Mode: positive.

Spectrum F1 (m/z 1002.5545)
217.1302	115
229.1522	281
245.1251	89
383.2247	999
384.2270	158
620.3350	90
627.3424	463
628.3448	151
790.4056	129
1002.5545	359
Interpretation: C52H76N9O11+; most likely C52H75N9O11 as [M+H]+. No structure assigned. Retention time: 4.3 min.
Fragment ions: m/z 217.1302 C8H17N4O3+

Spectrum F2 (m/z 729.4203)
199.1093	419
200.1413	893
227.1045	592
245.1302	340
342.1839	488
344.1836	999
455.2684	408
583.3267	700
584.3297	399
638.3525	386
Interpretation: Precursor loses C3H9NO2 to 638.3525. No confident formula. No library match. Retention time: 4.6 min.

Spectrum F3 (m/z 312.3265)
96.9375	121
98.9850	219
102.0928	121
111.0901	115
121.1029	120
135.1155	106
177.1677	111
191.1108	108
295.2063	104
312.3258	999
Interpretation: Ion formula probably C20H42NO+. A better scan would help confirm this. Retention time: 9.8 min.

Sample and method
Source given for the study: environmental samples
Instrument: maXis
Preparation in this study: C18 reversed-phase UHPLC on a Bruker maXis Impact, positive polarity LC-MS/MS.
Material: bacterial isolate
Setting: cave
Title: Cave Bacteria Metabolic Profiling
MassIVE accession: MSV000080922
